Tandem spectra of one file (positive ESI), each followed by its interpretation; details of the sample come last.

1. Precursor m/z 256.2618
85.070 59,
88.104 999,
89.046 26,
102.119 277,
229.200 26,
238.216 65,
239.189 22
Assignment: The ion is C16H34NO+. A better scan would help confirm this. Some main peaks are unassigned, so the spectrum may be mixed. RT = 11.1 min

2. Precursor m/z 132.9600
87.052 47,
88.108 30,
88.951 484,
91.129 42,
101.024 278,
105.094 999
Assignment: Reads as inorganic or metal-containing ion. A better scan would help confirm this. RT = 11.1 min

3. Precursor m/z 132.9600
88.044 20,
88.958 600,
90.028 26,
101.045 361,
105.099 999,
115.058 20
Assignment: Reads as inorganic or metal-containing ion. A better scan would help confirm this. RT = 11.1 min

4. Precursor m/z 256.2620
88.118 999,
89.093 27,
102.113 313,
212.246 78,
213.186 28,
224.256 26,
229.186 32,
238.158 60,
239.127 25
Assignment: Tentative composition C16H34NO+. A better scan would help confirm this. Some main peaks are unassigned, so the spectrum may be mixed. RT = 11.2 min

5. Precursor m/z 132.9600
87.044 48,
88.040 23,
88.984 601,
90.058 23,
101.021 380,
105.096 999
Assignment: Reads as inorganic or metal-containing ion. A better scan would help confirm this. RT = 11.2 min

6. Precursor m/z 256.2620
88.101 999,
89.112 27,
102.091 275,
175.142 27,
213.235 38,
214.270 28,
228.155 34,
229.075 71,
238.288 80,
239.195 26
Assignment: Tentative composition C16H34NO+. A better scan would help confirm this. Some main peaks are unassigned, so the spectrum may be mixed. RT = 11.2 min

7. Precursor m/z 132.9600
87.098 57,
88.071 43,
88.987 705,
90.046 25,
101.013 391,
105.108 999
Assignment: Reads as inorganic or metal-containing ion. A better scan would help confirm this. RT = 11.2 min

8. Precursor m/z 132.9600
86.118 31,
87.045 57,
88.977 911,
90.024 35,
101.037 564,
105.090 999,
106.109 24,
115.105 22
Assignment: Reads as inorganic or metal-containing ion. A better scan would help confirm this. RT = 11.2 min

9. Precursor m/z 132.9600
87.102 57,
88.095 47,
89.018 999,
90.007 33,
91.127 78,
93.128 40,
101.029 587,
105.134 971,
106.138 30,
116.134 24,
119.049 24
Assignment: Reads as inorganic or metal-containing ion. A better scan would help confirm this. RT = 11.2 min

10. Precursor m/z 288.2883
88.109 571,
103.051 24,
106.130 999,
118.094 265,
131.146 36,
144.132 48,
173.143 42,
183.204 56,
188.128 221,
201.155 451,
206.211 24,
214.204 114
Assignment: Tentative composition C17H38NO2+. A better scan would help confirm this. Some main peaks are unassigned, so the spectrum may be mixed. RT = 11.2 min

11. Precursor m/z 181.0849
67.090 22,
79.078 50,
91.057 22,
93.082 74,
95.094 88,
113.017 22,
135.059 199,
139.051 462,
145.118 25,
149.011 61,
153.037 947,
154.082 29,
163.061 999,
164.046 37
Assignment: Tentative composition C10H13O3+. A better scan would help confirm this. Some main peaks are unassigned, so the spectrum may be mixed. RT = 11.2 min

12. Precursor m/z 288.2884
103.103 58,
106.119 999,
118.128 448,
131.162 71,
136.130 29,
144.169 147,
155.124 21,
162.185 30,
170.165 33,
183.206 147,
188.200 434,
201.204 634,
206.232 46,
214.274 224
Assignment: Tentative composition C17H38NO2+. A better scan would help confirm this. Some main peaks are unassigned, so the spectrum may be mixed. RT = 11.2 min

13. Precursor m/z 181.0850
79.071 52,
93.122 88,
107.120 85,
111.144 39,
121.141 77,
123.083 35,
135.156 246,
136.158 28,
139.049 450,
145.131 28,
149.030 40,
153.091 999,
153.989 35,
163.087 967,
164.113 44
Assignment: Tentative composition C10H13O3+. A better scan would help confirm this. Some main peaks are unassigned, so the spectrum may be mixed. RT = 11.3 min

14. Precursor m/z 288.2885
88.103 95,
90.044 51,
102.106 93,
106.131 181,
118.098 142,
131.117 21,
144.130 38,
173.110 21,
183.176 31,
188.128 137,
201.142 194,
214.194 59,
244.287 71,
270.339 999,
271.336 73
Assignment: Tentative composition C17H38NO2+. A better scan would help confirm this. Some main peaks are unassigned, so the spectrum may be mixed. RT = 11.3 min

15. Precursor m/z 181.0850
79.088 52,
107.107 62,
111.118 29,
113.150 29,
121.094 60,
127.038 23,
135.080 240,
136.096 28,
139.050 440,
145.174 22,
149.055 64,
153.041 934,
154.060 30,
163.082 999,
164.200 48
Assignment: Tentative composition C10H13O3+. A better scan would help confirm this. Some main peaks are unassigned, so the spectrum may be mixed. RT = 11.3 min

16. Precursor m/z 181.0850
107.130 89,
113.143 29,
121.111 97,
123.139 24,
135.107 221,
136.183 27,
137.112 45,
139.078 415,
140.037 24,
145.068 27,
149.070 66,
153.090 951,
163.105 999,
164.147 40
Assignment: Tentative composition C10H13O3+. A better scan would help confirm this. Some main peaks are unassigned, so the spectrum may be mixed. RT = 11.3 min

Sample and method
Instrument: LTQ Orbitrap Velos (Thermo Scientific)
Run type: pooled QC
Study: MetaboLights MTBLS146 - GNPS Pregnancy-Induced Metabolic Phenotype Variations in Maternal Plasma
